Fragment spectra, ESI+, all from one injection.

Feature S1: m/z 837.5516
577.5203|1000 C37H69O4+
578.5239|479
575.5050|166 C37H67O4+
184.0737|152
576.5071|82
579.5233|77
265.2540|61 C18H33O+
283.0225|50
239.2390|49
574.4849|43
834.5966|37
313.2783|34
835.6138|31
775.5319|28
573.4918|27
577.4096|26
655.5649|23
95.0834|21
Best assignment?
Likely the lipid PI 34:1 (C43H81O13P, [M+H]+). Another ion of the same compound would help confirm this. Estimated probability 0.85. Retention time: 9.5 min.

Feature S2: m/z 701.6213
384.3265|1000 C26H42NO+
401.3536|486 C26H45N2O+
385.3311|376
665.6022|334
601.5186|220 C39H69O4+
666.6039|170 C44H78N2O2+•
402.3573|167
355.3010|149 C25H39O+
600.5068|104
603.5289|91
698.4715|89
699.4733|87
698.9695|76
699.9761|64
386.3351|59
604.5460|49 C42H70NO+ (loss of C2H11NO3)
602.5213|49
667.6047|45
What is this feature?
Ion formula probably C44H81N2O4+. Likely class: Fatty Acyls. Estimated probability 0.67. Retention time: 9.6 min.
Candidates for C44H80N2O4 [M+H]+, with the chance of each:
CCCCCCC(O)CCCCCCCCCCC(=O)NCc1cccc(CNC(=O)CCCCCCCCCCC(O)CCCCCC)c1: 0.28
CCCCCCC(O)CCCCCCCCCCC(=O)NCc1ccc(CNC(=O)CCCCCCCCCCC(O)CCCCCC)cc1: 0.17
CCCCCCCC(O)CCCCCCCCCC(=O)NCc1cccc(CNC(=O)CCCCCCCCCC(O)CCCCCCC)c1: 0.03
none of these: 0.52

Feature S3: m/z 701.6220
384.3277|1000 C26H42NO+
401.3499|637
601.5172|552 C39H69O4+
665.6005|381 C44H77N2O2+ (loss of 2 H2O)
385.3289|301
603.5323|296 C39H71O4+ (loss of C5H10N2)
602.5235|271
604.5378|218
600.5089|210 C39H68O4+•
666.6014|165
699.4728|138
282.2795|96 C18H36NO+
155.0084|91 C5H3N2O4+
699.9763|89
338.2762|84
337.2720|84
123.1184|79
121.1014|78 C9H13+
Best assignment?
Ion formula probably C44H81N2O4+. Estimated probability 0.67. Retention time: 9.7 min.
Candidates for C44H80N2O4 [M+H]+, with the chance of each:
CCCCCCC(O)CCCCCCCCCCC(=O)NCc1cccc(CNC(=O)CCCCCCCCCCC(O)CCCCCC)c1: 0.15
CCCCCCC(O)CCCCCCCCCCC(=O)NCc1ccc(CNC(=O)CCCCCCCCCCC(O)CCCCCC)cc1: 0.09
CCCC(O)CCCCCCCCCCCCCC(=O)NCc1cccc(CNC(=O)CCCCCCCCCCCCCC(O)CCC)c1: 0.04
CCC(O)CCCCCCCCCCCCCCC(=O)NCc1cccc(CNC(=O)CCCCCCCCCCCCCCC(O)CC)c1: 0.03
CCCC(O)CCCCCCCCCCCCCC(=O)NCc1ccc(CNC(=O)CCCCCCCCCCCCCC(O)CCC)cc1: 0.03
none of these: 0.66

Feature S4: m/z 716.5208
306.2791|1000 C20H36NO+
313.2737|296 C19H37O3+
307.2820|208
282.2784|206 C18H36NO+
308.2930|120
577.5206|69 C37H69O4+
314.2773|66
283.2824|58
575.5026|49 C37H67O4+
578.5236|28
337.2722|25
576.5115|18
239.2344|16
417.2405|13
257.2442|12
339.2871|11
309.2921|11
573.4903|11
Annotation?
Likely formula C39H74NO8P ([M+H]+, ion C39H75NO8P+). Likely class: Glycerophospholipids. Estimated probability 0.95. Retention time: 10.1 min.
Candidates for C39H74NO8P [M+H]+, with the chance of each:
LNAPE 16:0/N-18:2, CCCCCC=CCC=CCCCCCCCC(=O)NCCOP(=O)(O)OCC(O)COC(=O)CCCCCCCCCCCCCCC: 0.30
CCCCCC=CCC=CCCCCCCCC(=O)NCCOP(=O)(O)OCC(COCCCCCCCCCCCCCC)OC(C)=O: 0.08
CCCCCC=CCC=CCCCCCCCC(=O)NCCOP(=O)(O)OCC(COCCCCCCCCCCC(C)C)OC(=O)CC: 0.04
none of these: 0.58

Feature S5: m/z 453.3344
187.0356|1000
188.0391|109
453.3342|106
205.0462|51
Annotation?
Ion formula probably C28H46NaO3+. Another ion of the same compound would help confirm this. Retention time: 10.6 min.

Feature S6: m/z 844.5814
844.5806|1000 precursor
184.0728|363
505.3351|53
186.1272|45 C13H16N+
117.0912|35 C6H13O2+
389.2560|28
679.4549|28
447.2982|27
206.1398|24 C9H20NO4+
What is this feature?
Ion formula probably C47H84NNaO8P+. Another ion of the same compound would help confirm this. Estimated probability 0.83. Retention time: 10.6 min.

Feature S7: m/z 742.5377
306.2783|1000 C20H36NO+
308.2949|834 C20H38NO+
307.2824|213
309.2989|182
434.2387|153
337.2744|138 C21H37O3+
433.2315|122
313.2761|96
339.2888|93 C21H39O3+
601.5209|91 C39H69O4+
603.5342|66 C39H71O4+
599.4990|63
314.2774|47
604.5361|43
739.5027|36
184.0717|33
265.2571|26
263.2375|25
What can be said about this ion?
Ion formula probably C41H77NO8P+. Likely class: Glycerophospholipids. Estimated probability 0.68. Retention time: 10.6 min.
Candidates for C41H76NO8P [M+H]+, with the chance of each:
LNAPE 18:1/N-18:2, CCCCCC=CCC=CCCCCCCCC(=O)NCCOP(=O)(O)OCC(O)COC(=O)CCCCCCCC=CCCCCCCCC: 0.30
none of these: 0.70

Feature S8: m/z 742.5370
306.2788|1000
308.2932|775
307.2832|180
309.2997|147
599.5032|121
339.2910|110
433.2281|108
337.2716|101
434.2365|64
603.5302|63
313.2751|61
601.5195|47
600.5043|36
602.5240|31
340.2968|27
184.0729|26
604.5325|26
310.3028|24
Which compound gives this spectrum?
Ion formula probably C41H77NO8P+. Retention time: 10.7 min.

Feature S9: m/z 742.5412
306.2798|1000 C20H36NO+
308.2942|686 C20H38NO+
307.2821|219
599.5013|208 C39H67O4+
309.2976|172
337.2740|96 C21H37O3+
339.2898|78 C21H39O3+
603.5327|74 C39H71O4+
434.2371|69
433.2283|60
600.5029|56
313.2722|53
601.5195|44 C39H69O4+
263.2369|39
602.5239|26
310.3042|24
184.0748|23
338.2749|20
What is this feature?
Ion formula probably C41H77NO8P+. Likely class: Glycerophospholipids. Estimated probability 0.68. Retention time: 10.7 min.
Candidates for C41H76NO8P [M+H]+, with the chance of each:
LNAPE 18:1/N-18:2, CCCCCC=CCC=CCCCCCCCC(=O)NCCOP(=O)(O)OCC(O)COC(=O)CCCCCCCC=CCCCCCCCC: 0.30
none of these: 0.70

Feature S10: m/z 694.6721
676.6602|1000 C44H86NO3+ (loss of H2O)
551.5060|966 C35H67O4+
677.6650|462
280.2622|447 C18H34NO+
298.2715|381
694.6682|372 precursor
262.2535|334 C18H32N+
552.5080|310
316.2825|207
396.4196|158 C26H54NO+
282.2807|149 C18H36NO+
678.6642|140
239.2364|135 C16H31O+
306.2837|118
599.5007|116
299.2777|111
95.0868|106
658.6607|105
Annotation?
Likely formula C44H87NO4 ([M+H]+, ion C44H88NO4+). Likely class: Sphingolipids. Estimated probability 0.91. Retention time: 10.8 min.

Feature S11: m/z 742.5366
306.2792|1000 C20H36NO+
308.2944|602 C20H38NO+
599.5040|257 C39H67O4+
307.2818|203
600.5092|162 C35H71NO4P+
309.2988|143
337.2701|84
603.5349|67 C39H71O4+
339.2861|58
313.2732|40 C19H37O3+
601.5172|36
433.2318|35
604.5457|33
434.2416|32
310.2975|31
338.2755|24
265.2508|21
306.2197|21
Identity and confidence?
Ion formula probably C41H77NO8P+. Likely class: Glycerophospholipids. Estimated probability 0.68. Retention time: 10.8 min.
Candidates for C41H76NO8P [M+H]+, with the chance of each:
LNAPE 18:1/N-18:2, CCCCCC=CCC=CCCCCCCCC(=O)NCCOP(=O)(O)OCC(O)COC(=O)CCCCCCCC=CCCCCCCCC: 0.30
none of these: 0.70

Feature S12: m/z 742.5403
306.2797|1000 C20H36NO+
308.2949|538 C20H38NO+
599.5030|194 C39H67O4+
307.2815|175
309.2988|108
603.5394|70
337.2732|66 C21H37O3+
600.5102|60 C35H71NO4P+
339.2883|42 C21H39O3+
601.5201|26
313.2733|25
310.2975|25
604.5392|23
433.2349|22
434.2384|19
338.2761|17
184.0758|16
263.2368|15
Annotation?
Ion formula probably C41H77NO8P+. Likely class: Glycerophospholipids. Estimated probability 0.68. Retention time: 10.9 min.
Candidates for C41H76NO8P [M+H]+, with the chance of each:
LNAPE 18:1/N-18:2, CCCCCC=CCC=CCCCCCCCC(=O)NCCOP(=O)(O)OCC(O)COC(=O)CCCCCCCC=CCCCCCCCC: 0.30
none of these: 0.70

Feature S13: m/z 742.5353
306.2786|1000 C20H36NO+
308.2948|531 C20H38NO+
307.2828|224
599.5022|161 C39H67O4+
309.2980|131
600.5054|89
603.5361|83 C39H71O4+
339.2895|73 C21H39O3+
337.2747|53 C21H37O3+
313.2766|44
601.5199|41 C39H69O4+
433.2310|37
604.5340|34
310.3025|28
306.2219|27
338.2780|19
433.3019|19
What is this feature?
Ion formula probably C41H77NO8P+. Likely class: Glycerophospholipids. Estimated probability 0.68. Retention time: 11.0 min.
Candidates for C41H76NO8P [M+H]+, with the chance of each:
LNAPE 18:1/N-18:2, CCCCCC=CCC=CCCCCCCCC(=O)NCCOP(=O)(O)OCC(O)COC(=O)CCCCCCCC=CCCCCCCCC: 0.30
none of these: 0.70

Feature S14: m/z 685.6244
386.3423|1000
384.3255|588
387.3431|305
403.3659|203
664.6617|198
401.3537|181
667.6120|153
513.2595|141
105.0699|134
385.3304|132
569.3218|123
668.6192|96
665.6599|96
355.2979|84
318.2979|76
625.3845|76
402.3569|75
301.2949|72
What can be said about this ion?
Neutral losses: H2O to 667.6120. Low-mass fragments fit 105.0699 C8H9+. Retention time: 11.1 min.

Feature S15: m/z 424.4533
424.4512|1000 precursor
200.2006|130 C12H26NO+
172.1696|46 C10H22NO+
180.9932|26
What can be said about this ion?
Likely formula C28H57NO ([M+H]+, ion C28H58NO+). Likely class: Fatty Acyls. This scan alone may not settle the call. Estimated probability 0.91. Retention time: 11.5 min.
Candidates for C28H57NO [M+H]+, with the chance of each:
N-hexadecyldodecanamide, CCCCCCCCCCCCCCCCNC(=O)CCCCCCCCCCC: 0.41
N-dodecylhexadecanamide, CCCCCCCCCCCCCCCC(=O)NCCCCCCCCCCCC: 0.13
N-octadecyldecanamide, CCCCCCCCCCCCCCCCCCNC(=O)CCCCCCCCC: 0.07
N-octylicosanamide, CCCCCCCCCCCCCCCCCCCC(=O)NCCCCCCCC: 0.04
N-tetradecyltetradecanamide, CCCCCCCCCCCCCCNC(=O)CCCCCCCCCCCCC: 0.03
none of these: 0.32

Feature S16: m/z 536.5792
536.5797|1000 precursor
282.2787|238 C18H36NO+
284.2950|95 C18H38NO+
299.3050|52
254.2851|51 C17H36N+
281.2944|51
283.2787|33
534.5576|30
Annotation?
Ion formula probably C36H74NO+. This scan alone may not settle the call. Estimated probability 0.80. Retention time: 11.5 min.
Candidates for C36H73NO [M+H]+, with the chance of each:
N-octadecyloctadecanamide, CCCCCCCCCCCCCCCCCCNC(=O)CCCCCCCCCCCCCCCCC: 0.47
16-methyl-N-(16-methylheptadecyl)heptadecanamide, CC(C)CCCCCCCCCCCCCCCNC(=O)CCCCCCCCCCCCCCC(C)C: 0.03
none of these: 0.50

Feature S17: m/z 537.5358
282.2793|1000 C18H36NO+
283.2820|214
299.3052|195 C18H39N2O+
281.2955|150 C18H37N2+
300.3107|41
537.5430|33
284.2880|25
535.3289|25
310.3110|17
254.2476|14
Identity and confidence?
Tentatively N-[2-(hexadecanoylamino)ethyl]hexadecanamide, CCCCCCCCCCCCCCCC(=O)NCCNC(=O)CCCCCCCCCCCCCCC or a related isomer (C34H68N2O2, [M+H]+). Likely class: Fatty Acyls. Estimated probability 0.68. Retention time: 11.9 min.
Candidates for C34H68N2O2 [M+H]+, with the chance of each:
N-[2-(hexadecanoylamino)ethyl]hexadecanamide, CCCCCCCCCCCCCCCC(=O)NCCNC(=O)CCCCCCCCCCCCCCC: 0.68
none of these: 0.32

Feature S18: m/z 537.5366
282.2789|1000 C18H36NO+
283.2823|206
299.3055|204 C18H39N2O+
281.2956|144 C18H37N2+
300.3078|40
537.5387|35 precursor
284.2863|17
535.3250|17
254.2448|16
What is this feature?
Tentatively N-[2-(hexadecanoylamino)ethyl]hexadecanamide, CCCCCCCCCCCCCCCC(=O)NCCNC(=O)CCCCCCCCCCCCCCC or a related isomer (C34H68N2O2, [M+H]+). Likely class: Fatty Acyls. Estimated probability 0.68. Retention time: 12.0 min.
Candidates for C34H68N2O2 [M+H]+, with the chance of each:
N-[2-(hexadecanoylamino)ethyl]hexadecanamide, CCCCCCCCCCCCCCCC(=O)NCCNC(=O)CCCCCCCCCCCCCCC: 0.68
none of these: 0.32

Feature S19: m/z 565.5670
282.2781|1000 C18H36NO+
310.3097|877 C20H40NO+
299.3040|269
327.3362|259 C20H43N2O+
311.3143|189
283.2819|174
281.2937|153
309.3269|151 C20H41N2+
565.5677|112 precursor
300.3075|68
328.3382|60
312.3167|31
562.3232|26
282.2064|16
284.2847|14
What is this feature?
Ion formula probably C36H73N2O2+. The call may need more than this one scan. Estimated probability 0.83. Retention time: 13.0 min.
Candidates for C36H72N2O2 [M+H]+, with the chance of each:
N-[2-(hexadecanoylamino)ethyl]octadecanamide, CCCCCCCCCCCCCCCCCC(=O)NCCNC(=O)CCCCCCCCCCCCCCC: 0.11
CCCCCCCCCCCCCCCC(=O)NCCN(CC)C(=O)CCCCCCCCCCCCCCC (in silico): 0.05
none of these: 0.84

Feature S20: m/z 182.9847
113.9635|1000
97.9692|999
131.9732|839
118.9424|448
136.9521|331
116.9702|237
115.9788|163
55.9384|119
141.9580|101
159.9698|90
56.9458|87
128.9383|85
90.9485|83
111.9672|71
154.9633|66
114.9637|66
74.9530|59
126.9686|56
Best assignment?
Reads as inorganic or metal-containing ion. Estimated probability 0.80. Retention time: 13.4 min.

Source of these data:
Source given for the study: food metagenome
Acquired on: maXis
Method: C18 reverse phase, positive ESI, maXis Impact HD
Material: food
Extract: ethanol-water
Title: GFOP - Food - Plate1-26;28
